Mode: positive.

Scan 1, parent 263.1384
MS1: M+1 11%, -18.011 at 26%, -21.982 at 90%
70.0650; 100 = C4H8N+ / 228.4121; 22 / 86.0966; 4 = C5H12N+ / 102.1692; 4 / 182.5434; 3 / 149.2256; 3 / 66.9783; 3
Likely formula C14H18N2O3 ([M+H]+, ion C14H19N2O3+). A better scan would help confirm this. Observed at 19.4 min. Collision energy 50.
Possible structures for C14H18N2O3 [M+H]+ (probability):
Prolylyphenylalanine, O=C(O)C(Cc1ccccc1)NC(=O)C1CCCN1 (10%)
none of these (90%)

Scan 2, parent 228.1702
211.1423; 100 / 84.0806; 68 = C5H10N+ / 127.0864; 60 = C6H11N2O+ / 72.0808; 52 = C4H10N+ / 70.0652; 41 = C4H8N+ / 99.0918; 39 = C5H11N2+ / 112.0759; 34 = C6H10NO+ / 228.1715; 34 = C11H22N3O2+ (precursor) / 85.0395; 29 = C3H5N2O+ / 183.1497; 25 = C10H19N2O+ loss of CH3NO / 138.1277; 25 = C9H16N+ loss of C2H6N2O2 / 82.0658; 16 = C5H8N+ / 216.2208; 16 / 61.9213; 15 / 99.0559; 14 = C4H7N2O+
Composition C11H22N3O2+; not identified further. Class: Carboxylic acids and derivatives. The spectrum may be mixed. Observed at 19.5 min. Collision energy 50.
Possible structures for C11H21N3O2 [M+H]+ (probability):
3-(4-aminobutyl)-6-propan-2-ylpiperazine-2,5-dione, CC(C)C1NC(=O)C(CCCCN)NC1=O (in silico) (10%)
none of these (90%)

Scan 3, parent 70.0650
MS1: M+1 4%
70.0650; 100 = C4H8N+ (precursor) / 43.0541; 1 = C3H7+ loss of HCN / 68.0493; 1
Composition C4H8N+; not identified further. May be an in-source fragment. Observed at 19.5 min. Collision energy 50.

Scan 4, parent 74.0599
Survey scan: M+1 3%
74.0599; 100 = C3H8NO+ (precursor) / 56.0494; 82 = C3H6N+ loss of H2O / 57.0334; 35 = C3H5O+ loss of NH3 / 46.0652; 17 = C2H8N+ loss of CO / 57.0699; 10 / 40.8522; 4
Likely formula C3H7NO ([M+H]+, ion C3H8NO+). Observed at 19.5 min. Collision energy 50.
Possible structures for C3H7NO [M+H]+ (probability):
Aminoacetone, CC(=O)CN (39%)
Propanamide, CCC(N)=O (9%)
2-aminoprop-2-en-1-ol, C=C(N)CO (3%)
none of these (49%)

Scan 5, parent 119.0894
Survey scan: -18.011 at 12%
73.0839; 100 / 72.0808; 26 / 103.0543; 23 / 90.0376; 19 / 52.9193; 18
Precursor loses CH2O2 to 73.0839. Observed at 19.5 min. Collision energy 50.

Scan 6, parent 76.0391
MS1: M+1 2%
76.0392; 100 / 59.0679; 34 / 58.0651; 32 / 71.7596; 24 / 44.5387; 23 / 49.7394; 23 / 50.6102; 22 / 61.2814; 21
Ion formula probably C2H6NO2+. Much of the strong signal is not assigned to this ion. Observed at 19.5 min. Collision energy 50.

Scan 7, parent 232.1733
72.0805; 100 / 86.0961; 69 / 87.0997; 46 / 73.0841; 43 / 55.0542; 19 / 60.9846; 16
Tentatively ValylIsoleucine, CCC(C)C(NC(=O)C(N)C(C)C)C(=O)O or a related isomer (C11H22N2O3, [M+H]+). Class: Carboxylic acids and derivatives. What was isolated is the M+1 isotope of that ion. Observed at 19.5 min. Collision energy 50.

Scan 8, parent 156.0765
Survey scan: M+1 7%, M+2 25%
110.0712; 100 = C5H8N3+ histidine immonium / 83.0603; 11 = C4H7N2+ loss of C2H3NO2 / 120.4944; 9 / 156.0766; 9 = C6H10N3O2+ (precursor) / 62.8020; 8 / 97.7519; 8 / 110.3117; 8 / 91.7984; 7 / 57.7681; 7 / 55.1804; 7
[M+H]+ of C6H9N3O2: histidine, NC(Cc1c[nH]cn1)C(=O)O. Class: Carboxylic acids and derivatives. Observed at 19.5 min. Collision energy 50.
Possible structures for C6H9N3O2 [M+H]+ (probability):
histidine, NC(Cc1c[nH]cn1)C(=O)O (95%)
none of these (5%)

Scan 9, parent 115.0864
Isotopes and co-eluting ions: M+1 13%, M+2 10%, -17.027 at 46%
70.0650; 100 = C4H8N+ loss of CH3NO / 115.0865; 10 = C5H11N2O+ (precursor) / 97.0757; 3 / 110.1451; 2
Composition C5H11N2O+; not identified further. Class: Carboxylic acids and derivatives. Observed at 19.5 min. Collision energy 50.
Possible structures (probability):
Ornithine, NCCCC(N)C(=O)O as [M+H-H2O]+ (30%)
prolinamide, NC(=O)C1CCCN1 as [M+H]+ (9%)
3-aminopiperidin-2-one, NC1CCCNC1=O as [M+H]+ (4%)
none of these (57%)

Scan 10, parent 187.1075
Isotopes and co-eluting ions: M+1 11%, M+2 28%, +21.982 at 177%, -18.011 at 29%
70.0650; 100 = C4H8N+ / 105.3392; 19 / 143.2128; 17 / 62.8705; 17 / 71.6125; 16 / 171.7922; 14
Likely formula C8H14N2O3 ([M+H]+, ion C8H15N2O3+). A better scan would help confirm this. Observed at 19.5 min. Collision energy 50.
Possible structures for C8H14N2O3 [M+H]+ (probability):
Alanyl-proline, CC(N)C(=O)N1CCCC1C(=O)O (10%)
Methyl prolylglycinate, COC(=O)CNC(=O)C1CCCN1 (4%)
none of these (86%)

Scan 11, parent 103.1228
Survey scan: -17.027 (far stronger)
86.0963; 100 = C5H12N+ loss of NH3 / 56.0495; 10 = C3H6N+ loss of C2H9N / 49.3869; 9 / 61.7715; 8 / 58.6702; 8
Likely formula C5H14N2 ([M+H]+, ion C5H15N2+). Class: Organonitrogen compounds. Observed at 19.5 min. Collision energy 50.
Possible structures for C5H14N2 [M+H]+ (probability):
Cadaverine, NCCCCCN (12%)
Dimethylaminopropylamine, CN(C)CCCN (11%)
none of these (77%)

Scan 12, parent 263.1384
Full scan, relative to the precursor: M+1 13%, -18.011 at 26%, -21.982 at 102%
70.0650; 100 = C4H8N+ / 228.4297; 11 / 228.3986; 6 / 86.0966; 6 = C5H12N+ / 61.0106; 4 / 165.5053; 3 / 73.4103; 3 / 94.4837; 3 / 50.6997; 3 / 53.1209; 3
Likely formula C14H18N2O3 ([M+H]+, ion C14H19N2O3+). A better scan would help confirm this. Observed at 19.5 min. Collision energy 50.
Possible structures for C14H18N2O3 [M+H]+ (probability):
Prolylyphenylalanine, O=C(O)C(Cc1ccccc1)NC(=O)C1CCCN1 (10%)
none of these (90%)

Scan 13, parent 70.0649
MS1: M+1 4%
70.0650; 100 = C4H8N+ (precursor) / 43.0541; 1 = C3H7+ loss of HCN / 68.0494; 1 / 41.0385; 1 = C3H5+ loss of CH3N
Composition C4H8N+; not identified further. May be an in-source fragment. Observed at 19.5 min. Collision energy 50.

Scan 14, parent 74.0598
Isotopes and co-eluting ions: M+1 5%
74.0599; 100 = C3H8NO+ (precursor) / 56.0494; 91 = C3H6N+ loss of H2O / 57.0334; 49 = C3H5O+ loss of NH3 / 46.0651; 14 = C2H8N+ loss of CO / 57.0699; 9 / 50.9131; 5 / 71.1302; 5 / 54.2065; 5 / 41.4998; 5
Likely formula C3H7NO ([M+H]+, ion C3H8NO+). Observed at 19.5 min. Collision energy 50.
Possible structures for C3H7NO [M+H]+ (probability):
Aminoacetone, CC(=O)CN (39%)
Propanamide, CCC(N)=O (9%)
2-aminoprop-2-en-1-ol, C=C(N)CO (3%)
none of these (49%)

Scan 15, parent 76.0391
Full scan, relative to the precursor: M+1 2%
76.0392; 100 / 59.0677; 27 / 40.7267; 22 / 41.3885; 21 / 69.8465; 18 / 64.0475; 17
Ion formula probably C2H6NO2+. A better scan would help confirm this. Observed at 19.6 min. Collision energy 50.

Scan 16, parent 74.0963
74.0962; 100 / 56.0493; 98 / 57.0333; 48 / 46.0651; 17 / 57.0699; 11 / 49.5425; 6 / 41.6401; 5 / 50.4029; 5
Likely formula C4H11N ([M+H]+, ion C4H12N+). The spectrum may be mixed. Observed at 19.6 min. Collision energy 50.

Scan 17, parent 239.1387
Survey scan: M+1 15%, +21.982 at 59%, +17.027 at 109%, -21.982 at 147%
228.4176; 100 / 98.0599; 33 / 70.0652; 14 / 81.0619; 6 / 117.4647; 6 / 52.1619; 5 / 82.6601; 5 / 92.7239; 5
Composition C12H19N2O3+; not identified further. Much of the strong signal is not assigned to this ion. Observed at 19.6 min. Collision energy 50.

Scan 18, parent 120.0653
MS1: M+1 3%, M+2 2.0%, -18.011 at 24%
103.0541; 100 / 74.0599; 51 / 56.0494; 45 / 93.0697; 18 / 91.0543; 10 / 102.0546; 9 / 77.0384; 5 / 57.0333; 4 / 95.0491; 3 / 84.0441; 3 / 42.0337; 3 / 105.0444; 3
Composition C4H10NO3+; not identified further. Observed at 19.6 min. Collision energy 50.

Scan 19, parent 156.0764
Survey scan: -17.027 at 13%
110.0711; 100 = C5H8N3+ loss of CH2O2 / 83.0601; 19 = C4H7N2+ loss of C2H3NO2 / 41.5626; 9 / 52.3402; 9 / 144.4987; 7 / 79.6293; 7
Likely formula C6H9N3O2 ([M+H]+, ion C6H10N3O2+). Observed at 19.6 min. Collision energy 50.

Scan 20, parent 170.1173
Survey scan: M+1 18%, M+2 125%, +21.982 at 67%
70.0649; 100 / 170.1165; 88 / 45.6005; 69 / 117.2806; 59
Composition C9H16NO2+; not identified further. A better scan would help confirm this. Observed at 19.6 min. Collision energy 50.

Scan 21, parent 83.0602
83.0602; 100 = C4H7N2+ (precursor) / 42.0338; 37 = C2H4N+ loss of C2H3N / 73.1105; 7 / 68.0421; 7 / 72.3177; 6
Composition C4H7N2+; not identified further. Observed at 19.6 min. Collision energy 50.

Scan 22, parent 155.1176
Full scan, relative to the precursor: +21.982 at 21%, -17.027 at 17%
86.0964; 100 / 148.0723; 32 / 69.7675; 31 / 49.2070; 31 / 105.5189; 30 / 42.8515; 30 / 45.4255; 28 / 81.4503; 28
Composition C8H15N2O+; not identified further. A better scan would help confirm this. Much of the strong signal is not assigned to this ion. Observed at 19.6 min. Collision energy 50.

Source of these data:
Sample origin: Escherichia coli
Instrument: Thermo Orbitrap Exploris 240
Treatment: untreated growth control
Strain: clinical isolate
Time: 2 h
Material: culture supernatant
Run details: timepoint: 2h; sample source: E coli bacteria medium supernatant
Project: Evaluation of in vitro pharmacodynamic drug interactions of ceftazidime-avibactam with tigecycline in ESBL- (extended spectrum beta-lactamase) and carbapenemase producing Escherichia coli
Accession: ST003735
